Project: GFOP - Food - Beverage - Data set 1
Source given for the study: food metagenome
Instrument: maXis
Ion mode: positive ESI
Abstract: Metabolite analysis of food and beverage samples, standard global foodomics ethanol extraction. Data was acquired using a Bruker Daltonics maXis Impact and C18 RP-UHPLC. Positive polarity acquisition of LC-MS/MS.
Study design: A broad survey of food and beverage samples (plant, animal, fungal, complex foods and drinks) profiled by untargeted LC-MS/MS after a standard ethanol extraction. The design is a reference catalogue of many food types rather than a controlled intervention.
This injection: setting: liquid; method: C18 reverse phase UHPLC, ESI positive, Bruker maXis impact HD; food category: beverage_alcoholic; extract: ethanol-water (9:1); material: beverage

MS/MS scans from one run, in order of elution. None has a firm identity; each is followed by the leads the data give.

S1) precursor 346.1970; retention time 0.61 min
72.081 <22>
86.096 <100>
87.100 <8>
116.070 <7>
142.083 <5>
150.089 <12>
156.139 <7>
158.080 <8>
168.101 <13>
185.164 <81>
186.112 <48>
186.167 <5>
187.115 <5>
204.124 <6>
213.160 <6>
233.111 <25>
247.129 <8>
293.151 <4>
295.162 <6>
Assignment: [M+H]+ of C15H27N3O6; a weak lead is Leu-Asp-Val, CC(C)CC(N)C(=O)NC(CC(=O)O)C(=O)NC(C(=O)O)C(C)C or something close to it. (p = 0.51).
Annotated peaks: 72.081 = C4H10N+ | 86.096 = C5H12N+ | 116.070 = C5H10NO2+ | 156.139 = C9H18NO+ | 168.101 = C9H14NO2+ | 185.164 = C10H21N2O+ | 186.112 = C9H16NO3+ | 213.160 = C11H21N2O2+ | 233.111 = C9H17N2O5+ | 247.129 = C10H19N2O5+

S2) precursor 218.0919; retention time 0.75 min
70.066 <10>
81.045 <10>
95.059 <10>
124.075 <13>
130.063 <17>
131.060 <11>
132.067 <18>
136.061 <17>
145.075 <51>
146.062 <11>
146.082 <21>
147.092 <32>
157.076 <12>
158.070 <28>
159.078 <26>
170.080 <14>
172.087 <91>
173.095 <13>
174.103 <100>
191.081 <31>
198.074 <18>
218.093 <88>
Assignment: Best ion formula, uncertain: C11H12N3O2+. This spectrum alone may not be enough to confirm it. (p = 0.82).
Annotated peaks: 70.066 = C4H8N+ | 81.045 = C4H5N2+ | 124.075 = C7H10NO+ | 131.060 = C8H7N2+ | 145.075 = C9H9N2+ | 147.092 = C9H11N2+ | 157.076 = C10H9N2+ | 172.087 = C10H10N3+ | 173.095 = C10H11N3+• | 174.103 = C10H12N3+ | 191.081 = C10H11N2O2+ | 218.093 = C11H12N3O2+ (precursor)

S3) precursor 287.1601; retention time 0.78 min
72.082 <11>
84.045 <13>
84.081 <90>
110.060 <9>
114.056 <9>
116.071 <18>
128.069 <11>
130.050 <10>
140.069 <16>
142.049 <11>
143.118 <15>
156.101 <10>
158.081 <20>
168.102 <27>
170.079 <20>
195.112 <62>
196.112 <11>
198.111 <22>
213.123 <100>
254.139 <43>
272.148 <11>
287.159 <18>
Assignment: Best ion formula, uncertain: C13H23N2O5+. (p = 0.76).
Annotated peaks: 84.045 = C4H6NO+ | 84.081 = C5H10N+ | 110.060 = C6H8NO+ | 114.056 = C5H8NO2+ | 116.071 = C5H10NO2+ | 130.050 = C5H8NO3+ | 142.049 = C6H8NO3+ | 143.118 = C7H15N2O+ | 156.101 = C8H14NO2+ | 158.081 = C7H12NO3+ | 168.102 = C9H14NO2+ | 195.112 = C10H15N2O2+ | 198.111 = C10H16NO3+ | 213.123 = C10H17N2O3+ | 287.159 = C13H23N2O5+ (precursor)

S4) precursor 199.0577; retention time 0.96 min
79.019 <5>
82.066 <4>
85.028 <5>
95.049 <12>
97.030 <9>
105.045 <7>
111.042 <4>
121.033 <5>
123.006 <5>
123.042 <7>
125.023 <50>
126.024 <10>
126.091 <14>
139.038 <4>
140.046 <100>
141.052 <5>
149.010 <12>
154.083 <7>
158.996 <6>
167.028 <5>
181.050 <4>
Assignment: Best ion formula, uncertain: C7H12NaO5+. (p = 0.55).
Annotated peaks: 85.028 = C4H5O2+ | 95.049 = C6H7O+ | 111.042 = C4H8NaO2+ | 123.042 = C5H8NaO2+ | 125.023 = C6H5O3+ | 139.038 = C7H7O3+ | 140.046 = C7H8O3+•
Possible structures for C7H12O5 [M+Na]+ (probability): methyl 4,4-dimethoxy-3-oxobutanoate, COC(=O)CC(=O)C(OC)OC 17% | not listed 83%

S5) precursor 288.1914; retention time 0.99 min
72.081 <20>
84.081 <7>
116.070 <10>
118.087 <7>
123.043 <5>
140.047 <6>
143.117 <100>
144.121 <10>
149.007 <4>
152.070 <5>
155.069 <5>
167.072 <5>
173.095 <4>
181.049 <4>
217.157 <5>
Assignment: [M+H]+ of C13H25N3O4; a weak lead is Ala-Val-Val, CC(N)C(=O)NC(C(=O)NC(C(=O)O)C(C)C)C(C)C or something close to it. (p = 0.57).
Annotated peaks: 72.081 = C4H10N+ | 84.081 = C5H10N+ | 116.070 = C5H10NO2+ | 118.087 = C5H12NO2+ | 123.043 = C7H7O2+ | 143.117 = C7H15N2O+ | 152.070 = C8H10NO2+ | 155.069 = C8H11O3+
Possible structures for C13H25N3O4 [M+H]+ (probability): Ala-Val-Val, CC(N)C(=O)NC(C(=O)NC(C(=O)O)C(C)C)C(C)C 57% | not listed 43%

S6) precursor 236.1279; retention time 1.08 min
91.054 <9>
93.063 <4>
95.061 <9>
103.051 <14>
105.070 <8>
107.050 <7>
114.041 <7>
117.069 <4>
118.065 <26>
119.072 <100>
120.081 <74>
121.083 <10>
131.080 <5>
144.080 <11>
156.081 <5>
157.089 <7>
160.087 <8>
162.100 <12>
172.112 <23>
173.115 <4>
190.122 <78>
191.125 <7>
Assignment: Precursor loses CH2O2 to 190.122, CH2O2 + H2O to 172.112. Tentative formulas, best first: C13H18NO3+, score 0.88. If right, neutral C13H17NO3, [M+H]+. Assuming C13H18NO3+: assigned ions: 190.122 C12H16NO+, 172.112 C12H14N+, 156.081 C11H10N+, 144.080 C10H10N+, 120.081 C8H10N+, 118.065 C8H8N+, 117.069 C9H9+, 107.050 C7H7O+, 105.070 C8H9+, 91.054 C7H7+. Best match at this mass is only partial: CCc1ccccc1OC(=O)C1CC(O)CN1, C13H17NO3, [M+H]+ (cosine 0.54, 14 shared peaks).

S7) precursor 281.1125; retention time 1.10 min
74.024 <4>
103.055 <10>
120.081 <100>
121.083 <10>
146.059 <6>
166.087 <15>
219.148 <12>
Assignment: [M+H]+ of C13H16N2O5; best candidate, uncertain: beta-aspartyl-phenylalanine, NC(CC(=O)NC(Cc1ccccc1)C(=O)O)C(=O)O. (p = 0.52).
Annotated peaks: 74.024 = C2H4NO2+ | 103.055 = C8H7+ | 120.081 = C8H10N+ | 146.059 = C9H8NO+ | 166.087 = C9H12NO2+
Possible structures for C13H16N2O5 [M+H]+ (probability): beta-aspartyl-phenylalanine, NC(CC(=O)NC(Cc1ccccc1)C(=O)O)C(=O)O 52% | Asp-Phe, NC(CC(=O)O)C(=O)NC(Cc1ccccc1)C(=O)O 6% | not listed 42%

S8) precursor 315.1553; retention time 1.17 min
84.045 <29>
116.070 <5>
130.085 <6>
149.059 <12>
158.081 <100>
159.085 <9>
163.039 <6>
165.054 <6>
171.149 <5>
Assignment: Best ion formula, uncertain: C14H23N2O6+. (p = 0.80).
Annotated peaks: 84.045 = C4H6NO+ | 116.070 = C5H10NO2+ | 130.085 = C6H12NO2+ | 149.059 = C9H9O2+ | 158.081 = C7H12NO3+ | 163.039 = C9H7O3+ | 165.054 = C9H9O3+ | 171.149 = C9H19N2O+

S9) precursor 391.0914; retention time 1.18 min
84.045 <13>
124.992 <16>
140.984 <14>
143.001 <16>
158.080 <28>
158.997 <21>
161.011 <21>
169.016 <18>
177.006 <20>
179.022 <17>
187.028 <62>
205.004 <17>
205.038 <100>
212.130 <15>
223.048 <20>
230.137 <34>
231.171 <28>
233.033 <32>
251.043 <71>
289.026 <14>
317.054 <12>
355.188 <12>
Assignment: Small ions: 84.045 C4H6NO+. Tentative formulas, best first: C13H19N4O8S+, score 0.13.

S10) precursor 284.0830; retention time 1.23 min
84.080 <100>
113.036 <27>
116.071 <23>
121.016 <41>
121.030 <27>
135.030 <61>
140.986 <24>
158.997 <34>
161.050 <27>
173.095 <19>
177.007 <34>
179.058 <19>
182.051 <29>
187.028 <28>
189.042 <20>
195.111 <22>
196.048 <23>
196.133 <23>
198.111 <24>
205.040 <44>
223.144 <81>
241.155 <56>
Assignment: Probably not a sample metabolite as such: calcium adduct ion, CaC8H22NO5S+. (p = 0.51)

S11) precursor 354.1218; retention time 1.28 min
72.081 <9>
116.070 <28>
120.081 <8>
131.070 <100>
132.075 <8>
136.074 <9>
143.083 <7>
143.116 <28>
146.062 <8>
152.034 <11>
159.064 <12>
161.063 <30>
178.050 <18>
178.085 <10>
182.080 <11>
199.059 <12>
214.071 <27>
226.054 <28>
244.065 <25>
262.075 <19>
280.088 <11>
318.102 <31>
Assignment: Precursor loses 2 H2O to 318.102. Small ions: 120.081 C8H10N+, 116.070 C5H10NO2+, 72.081 C4H10N+.

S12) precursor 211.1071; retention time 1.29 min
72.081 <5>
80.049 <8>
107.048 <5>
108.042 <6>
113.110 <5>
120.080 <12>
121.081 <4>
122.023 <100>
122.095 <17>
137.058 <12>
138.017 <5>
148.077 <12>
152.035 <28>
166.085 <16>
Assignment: C10H15N2O3+; most likely C10H14N2O3 as [M+H]+. No structure assigned. (p = 0.75).
Annotated peaks: 72.081 = C4H10N+ | 80.049 = C5H6N+ | 107.048 = C7H7O+ | 120.080 = C8H10N+ | 122.023 = C6H4NO2+ | 152.035 = C7H6NO3+

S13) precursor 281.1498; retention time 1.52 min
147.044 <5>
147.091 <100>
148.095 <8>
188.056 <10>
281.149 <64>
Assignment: Small ions: 147.091 C9H11N2+. Tentative formulas, best first: C14H21N2O4+, score 0.32.

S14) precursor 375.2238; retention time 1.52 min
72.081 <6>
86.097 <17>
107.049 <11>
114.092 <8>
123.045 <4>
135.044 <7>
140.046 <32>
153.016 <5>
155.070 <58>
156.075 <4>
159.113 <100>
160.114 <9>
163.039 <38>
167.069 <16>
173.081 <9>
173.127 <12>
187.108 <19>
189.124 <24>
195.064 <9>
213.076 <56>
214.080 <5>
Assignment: C16H31N4O6+; most likely C16H30N4O6 as [M+H]+. No structure assigned. This scan alone may not settle the call. (p = 0.91).
Annotated peaks: 72.081 = C4H10N+ | 86.097 = C5H12N+ | 107.049 = C7H7O+ | 123.045 = C7H7O2+ | 135.044 = C8H7O2+ | 155.070 = C8H11O3+ | 159.113 = C7H15N2O2+ | 163.039 = C9H7O3+ | 167.069 = C7H9N3O2+• | 173.127 = C8H17N2O2+ | 187.108 = C8H15N2O3+ | 189.124 = C8H17N2O3+ | 195.064 = C10H11O4+ | 213.076 = C10H13O5+

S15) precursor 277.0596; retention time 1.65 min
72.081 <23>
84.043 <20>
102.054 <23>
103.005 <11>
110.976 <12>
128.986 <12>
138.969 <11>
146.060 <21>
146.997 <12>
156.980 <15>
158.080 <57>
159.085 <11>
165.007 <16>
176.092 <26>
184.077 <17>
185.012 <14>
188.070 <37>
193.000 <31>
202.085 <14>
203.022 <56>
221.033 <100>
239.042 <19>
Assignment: Small ions: 102.054 C4H8NO2+, 72.081 C4H10N+.

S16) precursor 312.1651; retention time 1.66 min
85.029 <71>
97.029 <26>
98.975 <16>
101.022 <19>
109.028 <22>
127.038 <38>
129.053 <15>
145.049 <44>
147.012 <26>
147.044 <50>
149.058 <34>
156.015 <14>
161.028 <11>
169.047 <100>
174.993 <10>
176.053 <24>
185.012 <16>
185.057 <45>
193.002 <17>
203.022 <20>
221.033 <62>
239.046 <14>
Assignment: Best ion formula, uncertain: C12H26NO8+. Much of the strong signal is not assigned to this ion.

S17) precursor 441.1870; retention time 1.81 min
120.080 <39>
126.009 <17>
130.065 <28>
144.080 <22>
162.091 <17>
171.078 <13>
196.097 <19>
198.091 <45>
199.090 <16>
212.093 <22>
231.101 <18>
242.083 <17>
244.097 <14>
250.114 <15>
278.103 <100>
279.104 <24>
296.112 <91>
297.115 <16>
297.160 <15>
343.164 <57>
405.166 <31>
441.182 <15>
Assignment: Precursor loses 2 H2O to 405.166. Small ions: 130.065 C9H8N+, 120.080 C8H10N+. Commonly read as 130.065 (indole methylene), 120.080 (phenylalanine immonium), though other structures fit. Tentative formulas, best first: C21H33N2O4S2+, score 0.11.

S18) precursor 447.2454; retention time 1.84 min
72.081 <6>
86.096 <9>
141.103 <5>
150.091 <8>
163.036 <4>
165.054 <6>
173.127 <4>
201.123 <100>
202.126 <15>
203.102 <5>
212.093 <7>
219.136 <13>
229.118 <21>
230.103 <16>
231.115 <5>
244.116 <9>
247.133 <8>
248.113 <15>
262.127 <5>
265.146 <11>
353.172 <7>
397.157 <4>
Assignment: C19H35N4O8+; most likely C19H34N4O8 as [M+H]+. No structure assigned. (p = 0.89).
Annotated peaks: 72.081 = C4H10N+ | 86.096 = C5H12N+ | 141.103 = C7H13N2O+ | 150.091 = C9H12NO+ | 163.036 = C4H7N2O5+ | 165.054 = C9H9O3+ | 201.123 = C9H17N2O3+ | 203.102 = C8H15N2O4+ | 219.136 = C12H17N3O+• | 229.118 = C10H17N2O4+ | 230.103 = C10H16NO5+ | 248.113 = C10H18NO6+ | 262.127 = C11H20NO6+ | 265.146 = C18H19NO+• | 353.172 = C17H25N2O6+
Possible structures for C19H34N4O8 [M+H]+ (probability): Asp-Leu-Leu-Ser, CC(C)CC(NC(=O)C(N)CC(=O)O)C(=O)NC(CC(C)C)C(=O)NC(CO)C(=O)O 14% | not listed 86%

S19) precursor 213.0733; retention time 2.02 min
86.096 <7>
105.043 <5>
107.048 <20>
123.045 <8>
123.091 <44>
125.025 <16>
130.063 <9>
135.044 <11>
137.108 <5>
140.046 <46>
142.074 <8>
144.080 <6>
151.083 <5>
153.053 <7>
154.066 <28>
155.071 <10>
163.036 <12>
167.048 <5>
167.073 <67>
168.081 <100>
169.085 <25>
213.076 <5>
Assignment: Small ions: 144.080 C10H10N+.

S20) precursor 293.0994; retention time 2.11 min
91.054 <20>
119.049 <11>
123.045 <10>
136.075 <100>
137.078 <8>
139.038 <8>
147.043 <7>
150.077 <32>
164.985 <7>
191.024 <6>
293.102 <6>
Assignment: Small ions: 91.054 C7H7+. Commonly read as 91.054 (benzyl or tropylium), though other structures fit.

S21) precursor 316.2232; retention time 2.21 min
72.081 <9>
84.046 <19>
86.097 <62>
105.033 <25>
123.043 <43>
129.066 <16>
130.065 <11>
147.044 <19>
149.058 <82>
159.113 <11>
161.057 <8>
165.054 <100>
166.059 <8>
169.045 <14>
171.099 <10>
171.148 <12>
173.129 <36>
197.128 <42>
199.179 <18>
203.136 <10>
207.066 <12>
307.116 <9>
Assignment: Best ion formula, uncertain: C15H30N3O4+. This spectrum alone may not be enough to confirm it. (p = 0.64).
Annotated peaks: 72.081 = C4H10N+ | 86.097 = C5H12N+ | 105.033 = C7H5O+ | 123.043 = C7H7O2+ | 129.066 = C5H9N2O2+ | 130.065 = C9H8N+ | 147.044 = C9H7O2+ | 149.058 = C7H7N3O+• | 159.113 = C7H15N2O2+ | 165.054 = C9H9O3+ | 173.129 = C8H17N2O2+ | 197.128 = C10H17N2O2+ | 199.179 = C11H23N2O+

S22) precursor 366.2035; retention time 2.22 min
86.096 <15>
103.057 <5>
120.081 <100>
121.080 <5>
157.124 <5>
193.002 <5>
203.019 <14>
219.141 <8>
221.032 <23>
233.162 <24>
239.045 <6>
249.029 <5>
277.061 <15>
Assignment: Best ion formula, uncertain: C18H28N3O5+. This spectrum alone may not be enough to confirm it. (p = 0.58).
Annotated peaks: 86.096 = C5H12N+ | 120.081 = C8H10N+ | 221.032 = C10H7NO5+•
Possible structures for C18H27N3O5 [M+H]+ (probability): Leu-Ser-Phe, CC(C)CC(N)C(=O)NC(CO)C(=O)NC(Cc1ccccc1)C(=O)O 17% | Ile-Ser-Phe, CCC(C)C(N)C(=O)NC(CO)C(=O)NC(Cc1ccccc1)C(=O)O 6% | not listed 77%
